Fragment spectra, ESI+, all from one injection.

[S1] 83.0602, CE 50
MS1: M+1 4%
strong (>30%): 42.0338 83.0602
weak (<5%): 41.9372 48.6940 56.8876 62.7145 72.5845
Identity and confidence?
The ion is C4H7N2+. This scan alone may not settle the call. Observed at 7.5 min.
Fragment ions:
83.0602: precursor
42.0338: C2H4N+

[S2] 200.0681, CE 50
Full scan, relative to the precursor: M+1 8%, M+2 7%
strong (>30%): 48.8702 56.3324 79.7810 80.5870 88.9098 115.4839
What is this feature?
The ion is C7H15KNO3+. This ion alone may not settle the call. Some main peaks are unassigned, so the spectrum may be mixed. Observed at 7.5 min.

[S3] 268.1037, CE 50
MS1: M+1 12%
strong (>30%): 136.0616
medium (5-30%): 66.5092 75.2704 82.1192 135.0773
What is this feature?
The ion is C10H14N5O4+. This scan alone may not settle the call. Observed at 7.5 min.
Fragment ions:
136.0616: C5H6N5+
135.0773: C4H11N2O3+
Possible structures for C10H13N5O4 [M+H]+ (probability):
2-(hydroxymethyl)-5-(2-imino-1H-purin-9-yl)oxolane-3,4-diol, N=c1nc2c(c[nH]1)ncn2C1OC(CO)C(O)C1O 0.12
2-(6-aminopurin-9-yl)oxane-3,4,5-triol, Nc1ncnc2c1ncn2C1OCC(O)C(O)C1O 0.05
Adenosine, Nc1ncnc2c1ncn2C1OC(CO)C(O)C1O 0.04
not listed 0.79

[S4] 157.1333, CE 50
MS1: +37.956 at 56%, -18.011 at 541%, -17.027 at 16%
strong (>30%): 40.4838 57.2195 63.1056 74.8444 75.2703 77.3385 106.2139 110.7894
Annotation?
Tentative composition C8H17N2O+. This scan alone may not settle the call. Some main peaks are unassigned, so the spectrum may be mixed. Observed at 7.5 min.

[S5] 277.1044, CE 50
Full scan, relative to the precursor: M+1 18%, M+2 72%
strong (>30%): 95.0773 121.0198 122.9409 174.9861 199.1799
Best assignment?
Tentative composition C10H22KO6+. This ion alone may not settle the call. Some main peaks are unassigned, so the spectrum may be mixed. Observed at 7.5 min.

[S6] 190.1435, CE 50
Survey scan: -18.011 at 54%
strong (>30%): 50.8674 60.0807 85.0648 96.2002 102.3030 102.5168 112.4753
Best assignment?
The ion is C9H20NO3+. Some main peaks are unassigned, so the spectrum may be mixed. Observed at 7.5 min.

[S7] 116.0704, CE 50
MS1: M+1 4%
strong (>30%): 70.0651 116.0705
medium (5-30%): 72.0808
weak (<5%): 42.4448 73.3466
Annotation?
Best structure, with high confidence: Proline, O=C(O)C1CCCN1 (C5H9NO2, [M+H]+). Class: Carboxylic acids and derivatives. Observed at 7.5 min.
Fragment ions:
116.0705: precursor
72.0808: C4H10N+
70.0651: C4H8N+ pyrrolinium (proline/pyrrolidine immonium)
Possible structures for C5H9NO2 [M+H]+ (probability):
Proline, O=C(O)C1CCCN1 0.96
not listed 0.04

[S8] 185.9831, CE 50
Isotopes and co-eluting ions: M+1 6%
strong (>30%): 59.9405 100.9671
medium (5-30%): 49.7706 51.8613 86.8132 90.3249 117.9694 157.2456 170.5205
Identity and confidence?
Reads as inorganic or metal-containing ion. Observed at 7.5 min.

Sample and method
Acquired on: Thermo Orbitrap Exploris 240
Run type: pooled QC
Run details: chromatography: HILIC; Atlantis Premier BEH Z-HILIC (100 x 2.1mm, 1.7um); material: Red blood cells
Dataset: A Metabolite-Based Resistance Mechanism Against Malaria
